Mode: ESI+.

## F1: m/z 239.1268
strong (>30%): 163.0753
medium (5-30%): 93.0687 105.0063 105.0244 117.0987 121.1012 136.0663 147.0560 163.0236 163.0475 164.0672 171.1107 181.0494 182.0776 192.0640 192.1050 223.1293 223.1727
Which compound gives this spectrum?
Ranked ion formulas (unconfirmed): C13H19O4+ (score 0.15, explains 32%). Mass differences fit C6H10O4 to 93.0687. RT 2.1 min.

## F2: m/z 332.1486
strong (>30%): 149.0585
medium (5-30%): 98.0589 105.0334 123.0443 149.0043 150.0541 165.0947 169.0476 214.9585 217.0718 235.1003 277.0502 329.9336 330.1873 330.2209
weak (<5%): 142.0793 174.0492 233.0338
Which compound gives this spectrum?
Best ion formula, uncertain: C18H22NO5+. RT 2.0 min.

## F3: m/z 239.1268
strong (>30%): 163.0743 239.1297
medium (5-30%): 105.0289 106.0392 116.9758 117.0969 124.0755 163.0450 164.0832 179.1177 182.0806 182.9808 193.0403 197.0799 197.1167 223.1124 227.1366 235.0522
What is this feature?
The ion is C13H19O4+. This scan alone may not settle the call. RT 2.1 min.

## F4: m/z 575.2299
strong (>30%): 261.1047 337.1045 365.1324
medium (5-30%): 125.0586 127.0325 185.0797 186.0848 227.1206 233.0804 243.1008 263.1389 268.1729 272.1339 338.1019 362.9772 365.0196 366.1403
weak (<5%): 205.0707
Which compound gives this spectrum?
Best ion formula, uncertain: C31H36NaO9+. This scan alone may not settle the call. RT 2.2 min.

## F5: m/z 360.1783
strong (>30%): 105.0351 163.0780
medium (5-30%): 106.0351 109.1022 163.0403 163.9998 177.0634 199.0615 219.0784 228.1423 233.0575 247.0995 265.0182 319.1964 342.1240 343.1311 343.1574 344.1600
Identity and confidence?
The ion is C20H26NO5+. This scan alone may not settle the call. Some main peaks are unassigned, so the spectrum may be mixed. RT 1.7 min.

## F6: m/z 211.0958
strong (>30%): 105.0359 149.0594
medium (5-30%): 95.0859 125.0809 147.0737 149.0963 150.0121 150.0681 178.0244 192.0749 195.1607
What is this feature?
The ion is C11H15O4+. This scan alone may not settle the call. Some main peaks are unassigned, so the spectrum may be mixed. RT 1.6 min.

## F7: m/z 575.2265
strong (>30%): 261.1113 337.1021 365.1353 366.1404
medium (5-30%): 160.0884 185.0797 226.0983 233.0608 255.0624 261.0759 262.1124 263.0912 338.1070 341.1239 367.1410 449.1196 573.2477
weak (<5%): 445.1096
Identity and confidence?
C31H36NaO9+; most likely C31H36O9 as [M+Na]+. No structure assigned. RT 2.1 min.

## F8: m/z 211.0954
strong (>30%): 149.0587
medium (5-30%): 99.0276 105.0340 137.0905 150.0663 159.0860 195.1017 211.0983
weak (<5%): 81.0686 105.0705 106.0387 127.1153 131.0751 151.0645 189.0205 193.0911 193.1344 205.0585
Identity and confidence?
Likely 2-(2-Hydroxyethoxy)ethyl benzoate, O=C(OCCOCCO)c1ccccc1 (C11H14O4, [M+H]+). Class: Benzene and substituted derivatives. RT 2.2 min.
Ranked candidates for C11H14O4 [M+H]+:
2-(2-Hydroxyethoxy)ethyl benzoate, O=C(OCCOCCO)c1ccccc1, p=0.73
none of these, p=0.27

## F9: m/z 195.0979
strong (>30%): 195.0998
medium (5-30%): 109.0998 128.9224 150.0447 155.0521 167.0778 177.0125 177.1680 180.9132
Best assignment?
Best ion formula, uncertain: C9H16NaO3+. This scan alone may not settle the call. RT 2.0 min.

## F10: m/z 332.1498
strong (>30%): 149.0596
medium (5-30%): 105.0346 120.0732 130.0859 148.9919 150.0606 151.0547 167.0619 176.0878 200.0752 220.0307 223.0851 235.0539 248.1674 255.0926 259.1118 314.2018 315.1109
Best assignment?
Best ion formula, uncertain: C18H22NO5+. RT 2.1 min.

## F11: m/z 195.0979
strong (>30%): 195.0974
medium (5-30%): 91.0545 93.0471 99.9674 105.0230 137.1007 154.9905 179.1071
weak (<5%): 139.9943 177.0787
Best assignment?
Best ion formula, uncertain: C9H16NaO3+. This scan alone may not settle the call. RT 2.2 min.

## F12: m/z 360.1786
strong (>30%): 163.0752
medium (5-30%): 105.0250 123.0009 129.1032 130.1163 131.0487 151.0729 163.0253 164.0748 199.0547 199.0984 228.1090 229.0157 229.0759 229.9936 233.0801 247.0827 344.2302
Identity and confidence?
Tentatively Di(propylene glycol) dibenzoate, CC(COCC(C)OC(=O)c1ccccc1)OC(=O)c1ccccc1 or a related isomer (C20H22O5, [M+NH4]+). This scan alone may not settle the call. RT 1.6 min.
Ranked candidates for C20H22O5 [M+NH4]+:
Di(propylene glycol) dibenzoate, CC(COCC(C)OC(=O)c1ccccc1)OC(=O)c1ccccc1, p=0.26
2-(2-benzoyloxypropoxy)propyl benzoate, CC(COC(=O)c1ccccc1)OCC(C)OC(=O)c1ccccc1, p=0.09
2-(1-benzoyloxypropan-2-yloxy)propyl benzoate, CC(COC(=O)c1ccccc1)OC(C)COC(=O)c1ccccc1, p=0.08
3-(3-benzoyloxypropoxy)propyl benzoate, O=C(OCCCOCCCOC(=O)c1ccccc1)c1ccccc1, p=0.06
none of these, p=0.51

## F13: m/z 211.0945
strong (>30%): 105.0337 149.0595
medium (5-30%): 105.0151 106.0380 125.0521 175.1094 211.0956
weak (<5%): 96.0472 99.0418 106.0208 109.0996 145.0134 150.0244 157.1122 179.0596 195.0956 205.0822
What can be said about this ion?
Likely 2-(2-Hydroxyethoxy)ethyl benzoate, O=C(OCCOCCO)c1ccccc1 (C11H14O4, [M+H]+). Class: Benzene and substituted derivatives. This scan alone may not settle the call. RT 1.8 min.
Ranked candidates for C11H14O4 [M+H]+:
2-(2-Hydroxyethoxy)ethyl benzoate, O=C(OCCOCCO)c1ccccc1, p=0.77
none of these, p=0.23

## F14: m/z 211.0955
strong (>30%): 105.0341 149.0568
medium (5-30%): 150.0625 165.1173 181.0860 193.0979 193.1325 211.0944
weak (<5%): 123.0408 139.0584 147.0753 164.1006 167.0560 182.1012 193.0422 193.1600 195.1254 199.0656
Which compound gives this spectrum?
The ion is C11H15O4+. This scan alone may not settle the call. Some main peaks are unassigned, so the spectrum may be mixed. RT 2.2 min.

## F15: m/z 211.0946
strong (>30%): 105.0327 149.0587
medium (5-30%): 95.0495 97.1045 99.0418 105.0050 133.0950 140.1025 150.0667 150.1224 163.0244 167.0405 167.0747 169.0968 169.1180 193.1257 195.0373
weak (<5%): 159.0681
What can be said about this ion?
Likely 2-(2-Hydroxyethoxy)ethyl benzoate, O=C(OCCOCCO)c1ccccc1 (C11H14O4, [M+H]+). Class: Benzene and substituted derivatives. This scan alone may not settle the call. RT 2.2 min.
Ranked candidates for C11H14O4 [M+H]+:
2-(2-Hydroxyethoxy)ethyl benzoate, O=C(OCCOCCO)c1ccccc1, p=0.76
none of these, p=0.24

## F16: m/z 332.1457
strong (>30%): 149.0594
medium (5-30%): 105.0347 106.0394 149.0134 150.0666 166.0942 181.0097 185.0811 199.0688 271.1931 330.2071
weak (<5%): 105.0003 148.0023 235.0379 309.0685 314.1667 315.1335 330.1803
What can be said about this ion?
The ion is C18H22NO5+. This scan alone may not settle the call. RT 2.2 min.
Ranked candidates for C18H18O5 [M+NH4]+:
Diethylene glycol dibenzoate, O=C(OCCOCCOC(=O)c1ccccc1)c1ccccc1, p=0.30
none of these, p=0.70

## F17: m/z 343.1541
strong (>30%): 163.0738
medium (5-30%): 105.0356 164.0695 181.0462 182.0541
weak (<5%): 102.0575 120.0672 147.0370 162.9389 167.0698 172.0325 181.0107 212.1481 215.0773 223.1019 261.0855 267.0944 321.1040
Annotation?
Tentatively Di(propylene glycol) dibenzoate, CC(COCC(C)OC(=O)c1ccccc1)OC(=O)c1ccccc1 (C20H22O5, [M+H]+). This scan alone may not settle the call. RT 2.1 min.
Ranked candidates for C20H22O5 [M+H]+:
Di(propylene glycol) dibenzoate, CC(COCC(C)OC(=O)c1ccccc1)OC(=O)c1ccccc1, p=0.56
2-(2-benzoyloxypropoxy)propyl benzoate, CC(COC(=O)c1ccccc1)OCC(C)OC(=O)c1ccccc1, p=0.07
3-(3-benzoyloxypropoxy)propyl benzoate, O=C(OCCCOCCCOC(=O)c1ccccc1)c1ccccc1, p=0.05
none of these, p=0.32

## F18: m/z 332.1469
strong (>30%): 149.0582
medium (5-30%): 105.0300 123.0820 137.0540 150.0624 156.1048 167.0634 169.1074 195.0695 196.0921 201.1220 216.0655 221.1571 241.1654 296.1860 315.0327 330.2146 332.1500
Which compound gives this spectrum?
The ion is C18H22NO5+. This scan alone may not settle the call. RT 2.2 min.

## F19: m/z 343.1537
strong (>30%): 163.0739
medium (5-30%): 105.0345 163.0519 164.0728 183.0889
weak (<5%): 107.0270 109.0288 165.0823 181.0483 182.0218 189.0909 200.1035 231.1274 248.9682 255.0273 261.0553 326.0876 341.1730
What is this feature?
Tentatively Di(propylene glycol) dibenzoate, CC(COCC(C)OC(=O)c1ccccc1)OC(=O)c1ccccc1 (C20H22O5, [M+H]+). RT 2.0 min.
Ranked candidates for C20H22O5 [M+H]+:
Di(propylene glycol) dibenzoate, CC(COCC(C)OC(=O)c1ccccc1)OC(=O)c1ccccc1, p=0.54
2-(2-benzoyloxypropoxy)propyl benzoate, CC(COC(=O)c1ccccc1)OCC(C)OC(=O)c1ccccc1, p=0.08
3-(3-benzoyloxypropoxy)propyl benzoate, O=C(OCCCOCCCOC(=O)c1ccccc1)c1ccccc1, p=0.06
none of these, p=0.32

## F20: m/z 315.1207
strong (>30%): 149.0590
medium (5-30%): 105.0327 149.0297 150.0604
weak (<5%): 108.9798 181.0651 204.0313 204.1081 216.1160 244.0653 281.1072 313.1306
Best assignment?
Likely Diethylene glycol dibenzoate, O=C(OCCOCCOC(=O)c1ccccc1)c1ccccc1 (C18H18O5, [M+H]+). This scan alone may not settle the call. RT 2.0 min.
Ranked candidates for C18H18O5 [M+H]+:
Diethylene glycol dibenzoate, O=C(OCCOCCOC(=O)c1ccccc1)c1ccccc1, p=0.71
none of these, p=0.29

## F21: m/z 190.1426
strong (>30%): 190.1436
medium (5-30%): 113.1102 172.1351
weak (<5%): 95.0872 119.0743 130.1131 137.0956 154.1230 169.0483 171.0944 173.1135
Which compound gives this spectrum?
The ion is C9H20NO3+. RT 2.0 min.
Ranked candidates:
FA 9:1+1O, O=CCCCCCCCC(=O)O as [M+NH4]+, p=0.27
2-butyl-2-(hydroxymethyl)pyrrolidine-3,4-diol, CCCCC1(CO)NCC(O)C1O as [M+H]+, p=0.08
none of these, p=0.65

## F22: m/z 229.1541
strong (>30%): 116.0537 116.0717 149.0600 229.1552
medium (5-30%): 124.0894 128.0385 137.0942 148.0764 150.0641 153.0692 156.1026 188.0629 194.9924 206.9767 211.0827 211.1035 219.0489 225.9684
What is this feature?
Best ion formula, uncertain: C11H21N2O3+. This scan alone may not settle the call. Some main peaks are unassigned, so the spectrum may be mixed. RT 1.6 min.

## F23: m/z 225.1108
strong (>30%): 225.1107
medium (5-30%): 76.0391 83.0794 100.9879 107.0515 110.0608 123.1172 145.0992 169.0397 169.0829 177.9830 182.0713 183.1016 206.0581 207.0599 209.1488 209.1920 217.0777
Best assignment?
Mass differences fit C2H2O to 183.1016. Fragments with one fitting formula: 123.1172 C9H15+, 76.0391 C2H6NO2+. RT 1.8 min.

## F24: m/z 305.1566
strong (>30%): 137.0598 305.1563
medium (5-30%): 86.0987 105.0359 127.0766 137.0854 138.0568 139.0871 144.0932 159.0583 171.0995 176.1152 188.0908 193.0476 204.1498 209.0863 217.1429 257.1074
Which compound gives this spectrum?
Best ion formula, uncertain: C12H26NaO7+. This ion alone may not settle the call. RT 2.2 min.

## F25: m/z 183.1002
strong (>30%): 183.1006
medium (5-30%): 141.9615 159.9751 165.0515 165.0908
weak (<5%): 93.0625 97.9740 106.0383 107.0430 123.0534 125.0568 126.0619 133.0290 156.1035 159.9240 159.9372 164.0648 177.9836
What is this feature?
The ion is C10H15O3+. This scan alone may not settle the call. RT 1.9 min.

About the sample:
Source: Homo sapiens
Acquired on: maXis
This injection: method: reverse phase C18, positive ESI, maXis II; extract: 80% methanol; clinical group: deceased; material: skin swab; treatment: decomposition of donor body outdoors
Data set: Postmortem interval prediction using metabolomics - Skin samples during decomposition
